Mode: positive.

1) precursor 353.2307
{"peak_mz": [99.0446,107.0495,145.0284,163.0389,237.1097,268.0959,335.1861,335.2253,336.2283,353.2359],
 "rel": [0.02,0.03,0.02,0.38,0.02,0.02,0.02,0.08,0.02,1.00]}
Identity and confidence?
Formula candidates: C20H33O5+, score 0.11. Fragments with one fitting formula: 107.0495 C7H7O+. It comes off at 2.8 min.

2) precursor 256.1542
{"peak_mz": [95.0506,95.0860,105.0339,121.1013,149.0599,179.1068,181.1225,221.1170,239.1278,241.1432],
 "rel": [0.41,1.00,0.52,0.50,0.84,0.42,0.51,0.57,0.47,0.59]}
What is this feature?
Tentative composition C13H22NO4+. Confidence 0.81. It comes off at 3.0 min.
Annotated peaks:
m/z 239.1278 C13H19O4+ (NH3 lost)
m/z 221.1170 C13H17O3+ (H2O + NH3 lost)
m/z 181.1225 C11H17O2+ (C2H5NO2 lost)
m/z 179.1068 C11H15O2+ (C2H7NO2 lost)
m/z 105.0339 C7H5O+
m/z 95.0860 C7H11+

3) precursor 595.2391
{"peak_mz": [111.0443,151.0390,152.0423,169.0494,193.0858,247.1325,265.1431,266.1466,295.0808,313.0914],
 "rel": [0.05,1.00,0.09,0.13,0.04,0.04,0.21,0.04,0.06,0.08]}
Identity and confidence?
Tentative composition C29H39O13+. Confidence 0.81. It comes off at 3.0 min.
Annotated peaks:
m/z 313.0914 C14H17O8+
m/z 295.0808 C14H15O7+
m/z 265.1431 C15H21O4+
m/z 247.1325 C15H19O3+
m/z 193.0858 C11H13O3+
m/z 169.0494 C8H9O4+
m/z 151.0390 C8H7O3+
m/z 111.0443 C6H7O2+

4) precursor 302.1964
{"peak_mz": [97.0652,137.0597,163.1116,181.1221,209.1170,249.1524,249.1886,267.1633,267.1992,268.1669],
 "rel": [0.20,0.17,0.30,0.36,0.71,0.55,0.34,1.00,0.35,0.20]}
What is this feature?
Likely formula C15H24O5 ([M+NH4]+, ion C15H28NO5+). Confidence 0.94. It comes off at 2.8 min.
Annotated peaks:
m/z 209.1170 C12H17O3+ (C3H11NO2 lost)
m/z 181.1221 C11H17O2+
m/z 163.1116 C11H15O+
m/z 137.0597 C8H9O2+
m/z 97.0652 C6H9O+

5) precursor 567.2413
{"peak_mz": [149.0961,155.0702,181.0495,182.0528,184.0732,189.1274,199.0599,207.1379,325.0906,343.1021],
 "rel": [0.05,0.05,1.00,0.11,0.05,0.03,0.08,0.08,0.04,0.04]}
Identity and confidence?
Tentative composition C28H39O12+. Confidence 0.83. It comes off at 2.9 min.
Annotated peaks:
m/z 325.0906 C15H17O8+
m/z 207.1379 C13H19O2+
m/z 199.0599 C9H11O5+
m/z 181.0495 C9H9O4+
m/z 155.0702 C8H11O3+
m/z 149.0961 C10H13O+

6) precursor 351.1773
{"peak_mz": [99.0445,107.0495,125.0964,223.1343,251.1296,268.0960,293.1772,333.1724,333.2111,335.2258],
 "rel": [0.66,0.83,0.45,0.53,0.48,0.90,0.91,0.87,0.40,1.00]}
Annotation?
Fragments with one fitting formula: 107.0495 C7H7O+, 99.0445 C5H7O2+. It comes off at 2.8 min.

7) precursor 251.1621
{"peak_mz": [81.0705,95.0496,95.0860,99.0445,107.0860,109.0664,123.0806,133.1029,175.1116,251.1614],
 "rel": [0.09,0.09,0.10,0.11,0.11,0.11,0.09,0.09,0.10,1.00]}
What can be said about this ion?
Tentative composition C13H24NaO3+. Confidence 0.58. It comes off at 3.0 min.
Annotated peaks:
m/z 251.1614 C13H24NaO3+ precursor
m/z 107.0860 C8H11+
m/z 99.0445 C5H7O2+
m/z 95.0860 C7H11+
m/z 95.0496 C6H7O+
m/z 81.0705 C6H9+

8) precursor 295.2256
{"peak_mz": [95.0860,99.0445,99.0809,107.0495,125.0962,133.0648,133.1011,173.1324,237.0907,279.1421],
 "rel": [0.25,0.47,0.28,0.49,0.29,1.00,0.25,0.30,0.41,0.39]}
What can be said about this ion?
Likely formula C18H30O3 ([M+H]+, ion C18H31O3+). Confidence 0.87. It comes off at 2.9 min.
Annotated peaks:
m/z 133.1011 C10H13+
m/z 133.0648 C9H9O+
m/z 107.0495 C7H7O+
m/z 99.0809 C6H11O+
m/z 99.0445 C5H7O2+
m/z 95.0860 C7H11+

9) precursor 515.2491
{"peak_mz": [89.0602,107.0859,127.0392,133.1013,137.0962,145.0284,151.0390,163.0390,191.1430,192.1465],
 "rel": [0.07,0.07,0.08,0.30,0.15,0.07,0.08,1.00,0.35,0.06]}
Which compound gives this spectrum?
Composition C25H39O11+; not identified further. A better scan would help confirm this. Confidence 0.93. It comes off at 3.0 min.
Annotated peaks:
m/z 191.1430 C13H19O+
m/z 163.0390 C9H7O3+
m/z 151.0390 C8H7O3+
m/z 145.0284 C9H5O2+
m/z 137.0962 C9H13O+
m/z 133.1013 C10H13+
m/z 127.0392 C6H7O3+
m/z 107.0859 C8H11+
m/z 89.0602 C4H9O2+

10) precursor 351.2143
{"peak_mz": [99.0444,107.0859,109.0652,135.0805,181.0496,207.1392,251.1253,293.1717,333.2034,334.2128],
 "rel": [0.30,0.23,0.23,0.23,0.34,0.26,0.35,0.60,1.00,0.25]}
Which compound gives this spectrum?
Formula candidates: C18H32NaO5+, score 0.25. Losses from the precursor: H2O to 333.2034. Fragments with one fitting formula: 109.0652 C7H9O+, 107.0859 C8H11+, 99.0444 C5H7O2+. It comes off at 3.0 min.

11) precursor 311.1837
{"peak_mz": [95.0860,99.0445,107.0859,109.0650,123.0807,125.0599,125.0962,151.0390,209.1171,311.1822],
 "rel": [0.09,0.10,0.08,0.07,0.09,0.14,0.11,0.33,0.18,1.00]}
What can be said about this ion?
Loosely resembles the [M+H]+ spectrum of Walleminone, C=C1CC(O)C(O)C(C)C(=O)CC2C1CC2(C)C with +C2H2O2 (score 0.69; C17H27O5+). Formula candidates: C17H27O5+, score 0.33. Fragments with one fitting formula: 125.0599 C7H9O2+, 109.0650 C7H9O+, 107.0859 C8H11+, 99.0445 C5H7O2+, 95.0860 C7H11+. It comes off at 2.8 min.

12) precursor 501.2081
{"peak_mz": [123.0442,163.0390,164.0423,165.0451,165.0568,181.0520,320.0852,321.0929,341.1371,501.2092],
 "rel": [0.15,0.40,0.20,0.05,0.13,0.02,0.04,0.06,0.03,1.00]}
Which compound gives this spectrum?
Likely formula C25H34O9 ([M+Na]+, ion C25H34NaO9+). This ion alone may not settle the call. Confidence 0.76. It comes off at 2.8 min.
Annotated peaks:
m/z 501.2092 C25H34NaO9+ precursor
m/z 163.0390 C9H7O3+
m/z 123.0442 C7H7O2+

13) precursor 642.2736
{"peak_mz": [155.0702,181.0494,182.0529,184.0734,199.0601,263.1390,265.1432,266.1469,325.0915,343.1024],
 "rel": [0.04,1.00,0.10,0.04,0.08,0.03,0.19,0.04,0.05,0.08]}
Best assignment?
[M+NH4]+ of C30H40O14; a weak lead is COc1cc(C(=O)OCC2OC(OC3CC4(C)COC(C)(C3)C4(O)C=CC(C)=CC(=O)O)C(O)C(O)C2O)cc(OC)c1O or something close to it. Confidence 0.57. It comes off at 3.0 min.
Structure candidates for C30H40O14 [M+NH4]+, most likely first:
COc1cc(C(=O)OCC2OC(OC3CC4(C)COC(C)(C3)C4(O)C=CC(C)=CC(=O)O)C(O)C(O)C2O)cc(OC)c1O (0.57)
other (0.43)
Annotated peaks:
m/z 343.1024 C15H19O9+
m/z 325.0915 C15H17O8+
m/z 265.1432 C15H21O4+
m/z 199.0601 C9H11O5+
m/z 181.0494 C9H9O4+

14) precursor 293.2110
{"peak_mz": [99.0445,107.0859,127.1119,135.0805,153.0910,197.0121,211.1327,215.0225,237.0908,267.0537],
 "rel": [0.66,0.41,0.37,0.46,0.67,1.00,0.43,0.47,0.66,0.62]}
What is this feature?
Likely formula C18H28O3 ([M+H]+, ion C18H29O3+). Confidence 0.92. It comes off at 3.0 min.
Annotated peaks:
m/z 211.1327 C12H19O3+ (C6H10 lost)
m/z 153.0910 C9H13O2+
m/z 127.1119 C8H15O+
m/z 107.0859 C8H11+
m/z 99.0445 C5H7O2+

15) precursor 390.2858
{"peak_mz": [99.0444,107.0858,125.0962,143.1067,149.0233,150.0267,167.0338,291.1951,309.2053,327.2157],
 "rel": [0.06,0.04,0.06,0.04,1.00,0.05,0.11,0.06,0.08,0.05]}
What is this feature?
Fragments with one fitting formula: 99.0444 C5H7O2+. It comes off at 3.0 min.

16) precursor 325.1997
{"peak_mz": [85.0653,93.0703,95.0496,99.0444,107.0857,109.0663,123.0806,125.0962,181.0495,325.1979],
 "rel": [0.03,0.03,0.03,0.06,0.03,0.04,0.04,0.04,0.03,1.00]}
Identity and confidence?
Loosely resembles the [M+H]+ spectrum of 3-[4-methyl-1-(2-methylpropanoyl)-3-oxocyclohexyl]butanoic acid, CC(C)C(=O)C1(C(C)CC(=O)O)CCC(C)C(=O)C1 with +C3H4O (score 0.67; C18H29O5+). Formula candidates: C18H29O5+, score 0.35. Fragments with one fitting formula: 107.0857 C8H11+, 99.0444 C5H7O2+, 95.0496 C6H7O+, 93.0703 C7H9+, 85.0653 C5H9O+. It comes off at 2.9 min.

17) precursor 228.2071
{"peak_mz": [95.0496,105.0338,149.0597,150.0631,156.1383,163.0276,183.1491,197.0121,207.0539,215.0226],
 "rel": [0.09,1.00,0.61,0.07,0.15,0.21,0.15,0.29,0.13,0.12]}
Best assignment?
Tentative composition C12H26N3O+. The call may need more than this one scan. Some main peaks are unassigned, so the spectrum may be mixed. It comes off at 2.9 min.

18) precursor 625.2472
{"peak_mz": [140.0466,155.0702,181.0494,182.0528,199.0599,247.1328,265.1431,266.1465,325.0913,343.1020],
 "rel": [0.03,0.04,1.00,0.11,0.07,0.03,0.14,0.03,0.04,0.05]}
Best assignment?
[M+H]+ of C30H40O14; a weak lead is COc1cc(C(=O)OCC2OC(OC3CC4(C)COC(C)(C3)C4(O)C=CC(C)=CC(=O)O)C(O)C(O)C2O)cc(OC)c1O or something close to it. Class: Tannins. Confidence 0.64. It comes off at 3.0 min.
Structure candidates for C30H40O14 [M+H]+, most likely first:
COc1cc(C(=O)OCC2OC(OC3CC4(C)COC(C)(C3)C4(O)C=CC(C)=CC(=O)O)C(O)C(O)C2O)cc(OC)c1O (0.64)
other (0.36)
Annotated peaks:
m/z 343.1020 C15H19O9+
m/z 325.0913 C15H17O8+
m/z 265.1431 C15H21O4+
m/z 199.0599 C9H11O5+
m/z 181.0494 C9H9O4+

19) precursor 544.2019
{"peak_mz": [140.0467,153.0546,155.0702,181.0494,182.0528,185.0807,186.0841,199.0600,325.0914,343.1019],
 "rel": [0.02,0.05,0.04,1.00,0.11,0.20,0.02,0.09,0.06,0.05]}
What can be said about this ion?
[M+NH4]+ of C24H30O13; a weak lead is COc1cc(C(=O)OCC2OC(Oc3cc(OC)c(OC)c(OC)c3)C(O)C(O)C2O)cc(OC)c1O or something close to it. Class: Tannins. Confidence 0.53. It comes off at 2.9 min.
Structure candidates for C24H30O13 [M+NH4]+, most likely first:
COc1cc(C(=O)OCC2OC(Oc3cc(OC)c(OC)c(OC)c3)C(O)C(O)C2O)cc(OC)c1O (0.38)
other (0.62)
Annotated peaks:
m/z 343.1019 C15H19O9+
m/z 325.0914 C15H17O8+
m/z 199.0600 C9H11O5+
m/z 185.0807 C9H13O4+
m/z 181.0494 C9H9O4+
m/z 153.0546 C8H9O3+

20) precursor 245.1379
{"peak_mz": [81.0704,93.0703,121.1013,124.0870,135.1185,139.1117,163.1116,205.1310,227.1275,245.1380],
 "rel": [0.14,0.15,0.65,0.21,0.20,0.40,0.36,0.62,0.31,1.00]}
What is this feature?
Likely formula C12H20O5 ([M+H]+, ion C12H21O5+). Confidence 0.86. It comes off at 2.9 min.
Annotated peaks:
m/z 245.1380 C12H21O5+ precursor
m/z 227.1275 C12H19O4+ (H2O lost)
m/z 163.1116 C11H15O+ (CH6O4 lost)
m/z 139.1117 C9H15O+
m/z 93.0703 C7H9+
m/z 81.0704 C6H9+

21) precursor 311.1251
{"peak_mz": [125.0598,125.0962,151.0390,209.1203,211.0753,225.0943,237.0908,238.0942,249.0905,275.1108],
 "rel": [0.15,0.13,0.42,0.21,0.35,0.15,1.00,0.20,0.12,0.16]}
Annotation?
Fragments with one fitting formula: 125.0598 C7H9O2+. It comes off at 2.8 min.

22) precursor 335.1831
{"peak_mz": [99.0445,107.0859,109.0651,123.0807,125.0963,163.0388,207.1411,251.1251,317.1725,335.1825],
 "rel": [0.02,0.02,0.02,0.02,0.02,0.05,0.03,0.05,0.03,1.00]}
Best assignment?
Tentative composition C17H28NaO5+. The call may need more than this one scan. Confidence 0.60. It comes off at 2.8 min.
Annotated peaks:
m/z 335.1825 C17H28NaO5+ precursor
m/z 317.1725 C17H26NaO4+ (H2O lost)
m/z 251.1251 C12H20NaO4+ (C5H8O lost)
m/z 163.0388 C9H7O3+
m/z 109.0651 C7H9O+
m/z 107.0859 C8H11+
m/z 99.0445 C5H7O2+

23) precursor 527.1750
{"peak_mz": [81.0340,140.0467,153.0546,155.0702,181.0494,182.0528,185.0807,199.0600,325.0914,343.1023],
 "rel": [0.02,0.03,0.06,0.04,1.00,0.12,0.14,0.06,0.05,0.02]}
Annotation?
[M+H]+ of C24H30O13; a weak lead is COc1cc(C(=O)OCC2OC(Oc3cc(OC)c(OC)c(OC)c3)C(O)C(O)C2O)cc(OC)c1O or something close to it. Class: Tannins. Confidence 0.53. It comes off at 2.9 min.
Structure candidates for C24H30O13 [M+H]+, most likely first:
COc1cc(C(=O)OCC2OC(Oc3cc(OC)c(OC)c(OC)c3)C(O)C(O)C2O)cc(OC)c1O (0.12)
COc1cc(OC)c(OC2OC(COC(=O)c3cc(OC)c(O)c(OC)c3)C(O)C(O)C2O)c(OC)c1 (in silico) (0.04)
other (0.84)
Annotated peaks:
m/z 325.0914 C15H17O8+
m/z 199.0600 C9H11O5+
m/z 185.0807 C9H13O4+
m/z 181.0494 C9H9O4+
m/z 155.0702 C8H11O3+
m/z 153.0546 C8H9O3+

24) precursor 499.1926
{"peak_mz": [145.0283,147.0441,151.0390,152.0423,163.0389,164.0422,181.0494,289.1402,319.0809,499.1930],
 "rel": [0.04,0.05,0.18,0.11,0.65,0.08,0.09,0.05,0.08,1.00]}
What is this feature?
[M+Na]+ of C25H32O9; probably O=C(CCc1ccc(O)cc1)CC(CCc1ccc(O)cc1)OC1OC(CO)C(O)C(O)C1O or a near isomer. Class: Diarylheptanoids. This ion alone may not settle the call. Confidence 0.74. It comes off at 3.0 min.
Annotated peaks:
m/z 499.1930 C25H32NaO9+ precursor
m/z 319.0809 C16H15O7+
m/z 289.1402 C15H22NaO4+
m/z 181.0494 C9H9O4+
m/z 163.0389 C9H7O3+
m/z 151.0390 C8H7O3+
m/z 147.0441 C9H7O2+
m/z 145.0283 C9H5O2+

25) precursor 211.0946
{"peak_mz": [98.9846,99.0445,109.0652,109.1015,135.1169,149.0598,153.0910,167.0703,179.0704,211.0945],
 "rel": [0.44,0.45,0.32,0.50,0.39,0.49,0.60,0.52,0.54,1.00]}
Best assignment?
Likely formula C9H16O4 ([M+Na]+, ion C9H16NaO4+). Class: Fatty Acyls. This ion alone may not settle the call. Confidence 0.88. It comes off at 2.8 min.
Annotated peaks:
m/z 211.0945 C9H16NaO4+ precursor
m/z 153.0910 C9H13O2+ (H3NaO2 lost)
m/z 109.1015 C8H13+
m/z 109.0652 C7H9O+
m/z 99.0445 C5H7O2+

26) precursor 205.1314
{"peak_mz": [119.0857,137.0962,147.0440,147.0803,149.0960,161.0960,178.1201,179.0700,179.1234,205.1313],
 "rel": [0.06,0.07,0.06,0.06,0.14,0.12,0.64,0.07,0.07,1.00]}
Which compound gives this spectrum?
Tentative composition C10H18N2NaO+. Confidence 0.85. It comes off at 2.9 min.
Annotated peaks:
m/z 205.1313 C10H18N2NaO+ precursor
m/z 178.1201 C9H17NNaO+ (HCN lost)
m/z 149.0960 C10H13O+ (H5N2Na lost)
m/z 137.0962 C9H13O+ (CH5N2Na lost)
m/z 119.0857 C9H11+ (CH7N2NaO lost)

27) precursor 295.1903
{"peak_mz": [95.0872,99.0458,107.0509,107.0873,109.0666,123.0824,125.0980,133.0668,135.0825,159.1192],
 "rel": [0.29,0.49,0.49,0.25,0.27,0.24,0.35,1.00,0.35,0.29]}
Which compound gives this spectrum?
Composition C17H27O4+; not identified further. A better scan would help confirm this. Some main peaks are unassigned, so the spectrum may be mixed. It comes off at 2.8 min.

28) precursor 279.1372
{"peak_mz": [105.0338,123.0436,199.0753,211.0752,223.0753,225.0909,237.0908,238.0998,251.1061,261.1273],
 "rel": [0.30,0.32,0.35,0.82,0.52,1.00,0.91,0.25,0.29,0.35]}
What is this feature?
Formula candidates: C19H19O2+, score 0.83; C11H23N2O4S+, score 0.11. Assuming C19H19O2+: fragments: 261.1273 C19H17O+, 251.1061 C17H15O2+, 237.0908 C16H13O2+, 225.0909 C15H13O2+, 223.0753 C15H11O2+, 211.0752 C14H11O2+, 199.0753 C13H11O2+, 123.0436 C7H7O2+, 105.0338 C7H5O+. Losses from the precursor: H2O to 261.1273, C3H6 to 237.0908, C4H8 to 223.0753, C5H8 to 211.0752. It comes off at 3.0 min.

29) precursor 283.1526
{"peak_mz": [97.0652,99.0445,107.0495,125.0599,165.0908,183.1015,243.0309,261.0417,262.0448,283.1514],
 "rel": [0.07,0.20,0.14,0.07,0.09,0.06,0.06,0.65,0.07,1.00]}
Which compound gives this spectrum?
Fragments with one fitting formula: 125.0599 C7H9O2+, 107.0495 C7H7O+, 99.0445 C5H7O2+, 97.0652 C6H9O+. It comes off at 2.8 min.

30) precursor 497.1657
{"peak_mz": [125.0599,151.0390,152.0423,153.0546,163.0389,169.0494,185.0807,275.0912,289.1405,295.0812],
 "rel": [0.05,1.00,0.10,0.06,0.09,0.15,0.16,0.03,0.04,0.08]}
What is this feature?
[M+H]+ of C23H28O12; a weak lead is COc1cc(C(=O)OCC2OC(Oc3cc(OC)c(OC)c(OC)c3)C(O)C(O)C2O)ccc1O or something close to it. Class: Tannins. Confidence 0.53. It comes off at 3.0 min.
Structure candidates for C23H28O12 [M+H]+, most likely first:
COc1cc(C(=O)OCC2OC(Oc3cc(OC)c(OC)c(OC)c3)C(O)C(O)C2O)ccc1O (0.53)
other (0.47)
Annotated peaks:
m/z 295.0812 C14H15O7+
m/z 185.0807 C9H13O4+
m/z 169.0494 C8H9O4+
m/z 163.0389 C9H7O3+
m/z 153.0546 C8H9O3+
m/z 151.0390 C8H7O3+
m/z 125.0599 C7H9O2+

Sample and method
Organism or sample type: Homo sapiens
MS platform: Q Exactive
Material: skin swab
Dataset: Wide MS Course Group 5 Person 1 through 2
